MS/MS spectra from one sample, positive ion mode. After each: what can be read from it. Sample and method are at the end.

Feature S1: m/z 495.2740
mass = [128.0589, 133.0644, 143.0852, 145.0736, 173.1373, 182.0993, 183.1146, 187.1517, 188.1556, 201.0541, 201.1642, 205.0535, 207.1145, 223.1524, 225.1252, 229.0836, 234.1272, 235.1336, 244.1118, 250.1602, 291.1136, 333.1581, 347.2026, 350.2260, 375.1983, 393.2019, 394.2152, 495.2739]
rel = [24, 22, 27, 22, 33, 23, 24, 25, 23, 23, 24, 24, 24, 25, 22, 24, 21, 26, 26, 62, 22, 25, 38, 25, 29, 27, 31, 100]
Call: Best ion formula, uncertain: C30H39O6+. A better scan would help confirm this. Eluted at 10.0 min.

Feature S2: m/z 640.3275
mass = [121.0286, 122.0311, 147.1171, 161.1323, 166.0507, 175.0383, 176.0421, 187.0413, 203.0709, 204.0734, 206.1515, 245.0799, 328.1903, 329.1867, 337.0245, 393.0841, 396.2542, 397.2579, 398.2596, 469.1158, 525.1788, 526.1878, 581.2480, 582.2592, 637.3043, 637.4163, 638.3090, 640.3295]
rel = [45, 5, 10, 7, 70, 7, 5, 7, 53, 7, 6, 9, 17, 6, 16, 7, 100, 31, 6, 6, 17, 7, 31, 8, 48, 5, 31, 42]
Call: Fragments with one fitting formula: 161.1323 C12H17+, 147.1171 C11H15+. Eluted at 9.9 min.

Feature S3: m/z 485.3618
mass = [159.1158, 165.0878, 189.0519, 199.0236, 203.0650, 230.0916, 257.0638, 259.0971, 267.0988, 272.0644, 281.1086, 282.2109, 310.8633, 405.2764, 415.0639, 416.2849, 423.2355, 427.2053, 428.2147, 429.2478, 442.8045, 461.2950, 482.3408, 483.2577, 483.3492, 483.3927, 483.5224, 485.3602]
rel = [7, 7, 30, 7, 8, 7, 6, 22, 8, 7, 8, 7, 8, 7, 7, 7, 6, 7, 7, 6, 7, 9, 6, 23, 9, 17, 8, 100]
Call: Best ion formula, uncertain: C31H49O4+. A better scan would help confirm this. Eluted at 9.8 min.

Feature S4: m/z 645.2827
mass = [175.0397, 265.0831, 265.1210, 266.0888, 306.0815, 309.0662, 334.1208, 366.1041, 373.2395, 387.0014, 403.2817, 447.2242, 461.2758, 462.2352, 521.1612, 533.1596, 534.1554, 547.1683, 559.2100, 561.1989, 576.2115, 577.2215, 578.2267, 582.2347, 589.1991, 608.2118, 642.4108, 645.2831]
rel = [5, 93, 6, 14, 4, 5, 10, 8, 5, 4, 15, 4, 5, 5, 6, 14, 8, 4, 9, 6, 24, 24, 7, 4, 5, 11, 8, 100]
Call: Best ion formula, uncertain: C39H42NaO7+. Eluted at 10.0 min.
Fragment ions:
  m/z 175.0397 C10H7O3+
  m/z 265.0831 C15H14NaO3+
  m/z 265.1210 C16H18NaO2+
  m/z 334.1208 C21H18O4+•
  m/z 576.2115 C34H33NaO7+•
  m/z 645.2831 C39H42NaO7+ precursor

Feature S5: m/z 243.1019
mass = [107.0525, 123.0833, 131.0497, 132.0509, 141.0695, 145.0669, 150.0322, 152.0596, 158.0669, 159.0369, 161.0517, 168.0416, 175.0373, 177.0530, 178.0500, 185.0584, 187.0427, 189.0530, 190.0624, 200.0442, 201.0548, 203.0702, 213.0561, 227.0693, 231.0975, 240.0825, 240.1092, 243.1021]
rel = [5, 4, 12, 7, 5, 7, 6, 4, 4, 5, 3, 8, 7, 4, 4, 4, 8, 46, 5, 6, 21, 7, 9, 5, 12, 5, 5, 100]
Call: The ion is C15H15O3+. Eluted at 9.8 min.

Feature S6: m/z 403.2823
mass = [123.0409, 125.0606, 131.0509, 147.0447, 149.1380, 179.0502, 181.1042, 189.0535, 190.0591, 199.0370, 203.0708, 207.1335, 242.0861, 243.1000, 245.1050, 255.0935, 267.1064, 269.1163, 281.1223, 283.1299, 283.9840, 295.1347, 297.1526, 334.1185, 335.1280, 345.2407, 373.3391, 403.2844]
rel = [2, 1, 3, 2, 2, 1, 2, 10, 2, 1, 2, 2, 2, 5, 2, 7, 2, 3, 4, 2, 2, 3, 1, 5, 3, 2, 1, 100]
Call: Best ion formula, uncertain: C23H40NaO4+. Another ion of the same compound would help confirm this. Eluted at 10.0 min.

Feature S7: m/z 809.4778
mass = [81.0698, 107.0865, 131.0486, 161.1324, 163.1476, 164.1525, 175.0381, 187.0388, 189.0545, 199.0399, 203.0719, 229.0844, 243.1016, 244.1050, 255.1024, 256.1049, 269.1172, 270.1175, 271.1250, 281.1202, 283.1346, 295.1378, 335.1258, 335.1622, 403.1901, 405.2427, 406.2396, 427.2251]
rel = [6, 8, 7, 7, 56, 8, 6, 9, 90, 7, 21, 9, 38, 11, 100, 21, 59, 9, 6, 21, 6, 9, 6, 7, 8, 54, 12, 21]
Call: The ion at 405.2427 would be the monomer if this is a proton-bound dimer. Fragments with one fitting formula: 161.1324 C12H17+, 81.0698 C6H9+. Eluted at 9.9 min.

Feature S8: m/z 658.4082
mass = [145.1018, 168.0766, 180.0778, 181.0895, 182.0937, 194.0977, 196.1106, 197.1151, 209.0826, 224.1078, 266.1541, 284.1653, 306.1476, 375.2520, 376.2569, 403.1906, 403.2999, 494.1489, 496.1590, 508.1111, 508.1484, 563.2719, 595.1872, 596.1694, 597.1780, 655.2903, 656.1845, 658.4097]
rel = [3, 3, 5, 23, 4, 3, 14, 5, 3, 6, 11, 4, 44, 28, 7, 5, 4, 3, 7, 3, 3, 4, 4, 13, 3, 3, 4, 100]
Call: Fragments with one fitting formula: 168.0766 C7H10N3O2+, 145.1018 C11H13+. Eluted at 10.1 min.

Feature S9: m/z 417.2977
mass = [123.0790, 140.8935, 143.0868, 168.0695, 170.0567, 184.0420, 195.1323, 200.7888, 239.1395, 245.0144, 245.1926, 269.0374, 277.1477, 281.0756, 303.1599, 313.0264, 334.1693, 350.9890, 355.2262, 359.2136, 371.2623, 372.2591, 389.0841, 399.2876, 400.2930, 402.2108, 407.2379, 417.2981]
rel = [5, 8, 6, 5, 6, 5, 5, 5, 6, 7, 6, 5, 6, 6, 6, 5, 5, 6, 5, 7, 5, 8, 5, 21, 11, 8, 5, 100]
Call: Best ion formula, uncertain: C24H42NaO4+. A better scan would help confirm this. Eluted at 10.0 min.

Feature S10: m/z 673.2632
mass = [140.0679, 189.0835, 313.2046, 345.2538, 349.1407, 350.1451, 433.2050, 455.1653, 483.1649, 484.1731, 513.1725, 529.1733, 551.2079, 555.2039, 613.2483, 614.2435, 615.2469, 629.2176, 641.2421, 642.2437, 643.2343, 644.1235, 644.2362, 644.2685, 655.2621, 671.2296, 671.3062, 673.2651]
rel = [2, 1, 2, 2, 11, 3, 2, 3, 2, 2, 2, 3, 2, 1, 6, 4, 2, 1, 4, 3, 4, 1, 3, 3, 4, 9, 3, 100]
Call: Best ion formula, uncertain: C36H42NaO11+. A better scan would help confirm this. Eluted at 9.9 min.

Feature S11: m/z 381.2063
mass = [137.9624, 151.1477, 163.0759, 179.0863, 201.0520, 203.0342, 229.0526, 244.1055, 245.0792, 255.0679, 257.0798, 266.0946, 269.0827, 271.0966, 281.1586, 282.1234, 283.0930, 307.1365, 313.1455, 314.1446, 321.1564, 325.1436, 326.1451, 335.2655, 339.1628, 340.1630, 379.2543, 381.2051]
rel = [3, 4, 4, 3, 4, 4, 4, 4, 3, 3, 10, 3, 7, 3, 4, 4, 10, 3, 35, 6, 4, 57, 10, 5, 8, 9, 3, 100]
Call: The ion is C24H29O4+. A better scan would help confirm this. Eluted at 10.0 min.

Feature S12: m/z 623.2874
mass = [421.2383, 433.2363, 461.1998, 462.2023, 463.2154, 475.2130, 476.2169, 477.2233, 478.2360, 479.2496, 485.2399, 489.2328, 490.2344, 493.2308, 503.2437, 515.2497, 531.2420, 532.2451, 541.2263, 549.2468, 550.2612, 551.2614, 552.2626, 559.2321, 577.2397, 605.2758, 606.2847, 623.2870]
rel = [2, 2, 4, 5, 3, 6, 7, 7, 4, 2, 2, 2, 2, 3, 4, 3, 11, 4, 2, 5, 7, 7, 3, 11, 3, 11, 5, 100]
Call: Best ion formula, uncertain: C36H39N4O6+. A better scan would help confirm this. Eluted at 9.9 min.
Fragment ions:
  m/z 461.1998 C31H27NO3+•
  m/z 462.2023 C26H28N3O5+ (C10H11NO lost)
  m/z 463.2154 C31H29NO3+•
  m/z 476.2169 C27H30N3O5+ (C9H9NO lost)
  m/z 479.2496 C35H31N2+ (CH8N2O6 lost)
  m/z 485.2399 C25H33N4O6+ (C11H6 lost)
  m/z 490.2344 C28H32N3O5+ (C8H7NO lost)
  m/z 531.2420 C35H33NO4+•
  m/z 550.2612 C35H36NO5+ (CH3N3O lost)
  m/z 605.2758 C36H37N4O5+ (H2O lost)
  m/z 606.2847 C36H38N4O5+•
  m/z 623.2870 C36H39N4O6+ precursor

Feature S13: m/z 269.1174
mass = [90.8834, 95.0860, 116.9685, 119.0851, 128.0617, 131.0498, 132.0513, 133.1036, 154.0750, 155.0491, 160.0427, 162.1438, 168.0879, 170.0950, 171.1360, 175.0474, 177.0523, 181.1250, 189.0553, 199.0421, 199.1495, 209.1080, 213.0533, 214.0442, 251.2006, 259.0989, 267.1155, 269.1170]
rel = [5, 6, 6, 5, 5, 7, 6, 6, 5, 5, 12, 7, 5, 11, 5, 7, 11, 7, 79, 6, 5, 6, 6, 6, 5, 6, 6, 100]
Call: Best ion formula, uncertain: C17H17O3+. Eluted at 9.9 min.
Fragment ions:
  m/z 95.0860 C7H11+ (C10H6O3 lost)
  m/z 119.0851 C9H11+ (C8H6O3 lost)
  m/z 131.0498 C9H7O+ (C8H10O2 lost)
  m/z 155.0491 C11H7O+ (C6H10O2 lost)
  m/z 189.0553 C11H9O3+ (C6H8 lost)
  m/z 269.1170 C17H17O3+ precursor

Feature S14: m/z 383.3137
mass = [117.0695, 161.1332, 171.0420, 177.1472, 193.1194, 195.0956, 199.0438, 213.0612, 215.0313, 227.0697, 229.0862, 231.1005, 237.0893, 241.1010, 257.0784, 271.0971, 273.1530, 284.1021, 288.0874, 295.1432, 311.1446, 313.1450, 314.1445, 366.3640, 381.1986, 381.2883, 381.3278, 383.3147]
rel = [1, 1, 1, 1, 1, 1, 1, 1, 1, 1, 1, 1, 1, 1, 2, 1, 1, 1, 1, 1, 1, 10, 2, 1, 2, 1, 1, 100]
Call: Fragments with one fitting formula: 161.1332 C12H17+, 117.0695 C9H9+. Eluted at 10.1 min.

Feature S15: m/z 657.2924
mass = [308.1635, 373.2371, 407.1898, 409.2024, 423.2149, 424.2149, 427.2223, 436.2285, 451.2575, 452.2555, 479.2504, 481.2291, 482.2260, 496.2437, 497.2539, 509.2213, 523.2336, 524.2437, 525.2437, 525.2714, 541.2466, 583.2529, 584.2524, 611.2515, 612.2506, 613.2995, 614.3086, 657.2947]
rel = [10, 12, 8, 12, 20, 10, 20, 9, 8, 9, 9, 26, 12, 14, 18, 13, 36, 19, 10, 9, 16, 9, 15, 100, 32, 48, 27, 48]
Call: Best ion formula, uncertain: C36H41N4O8+. Eluted at 9.8 min.
Fragment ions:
  m/z 308.1635 C18H20N4O+•
  m/z 373.2371 C23H33O4+
  m/z 423.2149 C24H29N3O4+•
  m/z 424.2149 C28H28N2O2+•
  m/z 427.2223 C24H31N2O5+
  m/z 436.2285 C30H30NO2+
  m/z 452.2555 C26H34N3O4+
  m/z 496.2437 C27H34N3O6+ (C9H7NO2 lost)
  m/z 509.2213 C35H29N2O2+ (CH12N2O6 lost)
  m/z 524.2437 C33H34NO5+ (C3H7N3O3 lost)
  m/z 525.2714 C28H37N4O6+ (C8H4O2 lost)
  m/z 584.2524 C34H36N2O7+•
  m/z 611.2515 C34H35N4O7+ (C2H6O lost)
  m/z 657.2947 C36H41N4O8+ precursor

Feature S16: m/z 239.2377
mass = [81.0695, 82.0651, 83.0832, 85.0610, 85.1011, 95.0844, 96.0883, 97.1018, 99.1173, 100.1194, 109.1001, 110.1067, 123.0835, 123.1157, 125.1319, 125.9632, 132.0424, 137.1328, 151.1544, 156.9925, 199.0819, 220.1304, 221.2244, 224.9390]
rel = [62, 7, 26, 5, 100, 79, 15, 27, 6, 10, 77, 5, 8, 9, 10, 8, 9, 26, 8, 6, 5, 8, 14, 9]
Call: Ion C16H31O+, likely [M+H-H2O]+ of C16H32O2; structure open. Class: Fatty Acyls. A better scan would help confirm this. Eluted at 9.9 min.
Fragment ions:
  m/z 81.0695 C6H9+ (C10H22O lost)
  m/z 85.1011 C6H13+ (C10H18O lost)
  m/z 97.1018 C7H13+ (C9H18O lost)
  m/z 99.1173 C7H15+ (C9H16O lost)
  m/z 125.1319 C9H17+ (C7H14O lost)
  m/z 137.1328 C10H17+ (C6H14O lost)
Candidates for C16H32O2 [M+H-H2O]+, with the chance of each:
  Palmitic acid, CCCCCCCCCCCCCCCC(=O)O 0.42
  2,3-dimethyltetradecanoic acid, CCCCCCCCCCCC(C)C(C)C(=O)O 0.03
  other 0.55

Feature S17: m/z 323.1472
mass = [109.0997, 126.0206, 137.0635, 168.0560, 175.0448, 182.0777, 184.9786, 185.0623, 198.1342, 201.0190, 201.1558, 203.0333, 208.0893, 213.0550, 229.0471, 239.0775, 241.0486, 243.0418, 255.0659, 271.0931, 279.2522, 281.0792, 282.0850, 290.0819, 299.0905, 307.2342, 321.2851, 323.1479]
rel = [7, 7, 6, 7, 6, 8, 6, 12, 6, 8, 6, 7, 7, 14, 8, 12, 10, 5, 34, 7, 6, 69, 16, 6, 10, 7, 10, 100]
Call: Fragments with one fitting formula: 168.0560 C10H6N3+. Eluted at 9.8 min.

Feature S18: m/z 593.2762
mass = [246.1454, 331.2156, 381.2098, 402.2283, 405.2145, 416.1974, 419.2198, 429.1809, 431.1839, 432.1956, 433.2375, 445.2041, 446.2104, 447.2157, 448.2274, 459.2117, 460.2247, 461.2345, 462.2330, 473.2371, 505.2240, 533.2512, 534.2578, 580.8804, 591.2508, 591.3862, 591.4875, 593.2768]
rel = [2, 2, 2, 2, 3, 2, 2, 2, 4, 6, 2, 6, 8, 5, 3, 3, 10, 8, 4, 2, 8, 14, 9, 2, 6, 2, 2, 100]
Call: Best ion formula, uncertain: C35H37N4O5+. Eluted at 9.9 min.
Fragment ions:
  m/z 246.1454 C10H20N3O4+
  m/z 331.2156 C20H29NO3+•
  m/z 381.2098 C27H27NO+•
  m/z 405.2145 C20H29N4O5+ (C15H8 lost)
  m/z 416.1974 C25H26N3O3+ (C10H11NO2 lost)
  m/z 419.2198 C25H29N3O3+•
  m/z 429.1809 C26H25N2O4+ (C9H12N2O lost)
  m/z 431.1839 C25H25N3O4+•
  m/z 432.1956 C30H26NO2+ (C5H11N3O3 lost)
  m/z 448.2274 C31H30NO2+ (C4H7N3O3 lost)
  m/z 461.2345 C30H29N4O+ (C5H8O4 lost)
  m/z 505.2240 C31H29N4O3+ (C4H8O2 lost)
  m/z 593.2768 C35H37N4O5+ precursor

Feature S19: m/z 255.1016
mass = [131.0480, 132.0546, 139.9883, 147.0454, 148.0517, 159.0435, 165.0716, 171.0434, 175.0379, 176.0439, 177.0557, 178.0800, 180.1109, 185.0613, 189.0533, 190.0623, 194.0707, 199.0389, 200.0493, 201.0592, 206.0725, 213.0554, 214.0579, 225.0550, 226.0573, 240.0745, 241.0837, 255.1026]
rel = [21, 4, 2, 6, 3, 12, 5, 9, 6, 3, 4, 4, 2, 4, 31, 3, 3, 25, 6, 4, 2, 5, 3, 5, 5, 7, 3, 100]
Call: The ion is C16H15O3+. A better scan would help confirm this. Eluted at 9.8 min.

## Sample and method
Sample origin: Citrus sinensis
MS platform: maXis 4G
Preparation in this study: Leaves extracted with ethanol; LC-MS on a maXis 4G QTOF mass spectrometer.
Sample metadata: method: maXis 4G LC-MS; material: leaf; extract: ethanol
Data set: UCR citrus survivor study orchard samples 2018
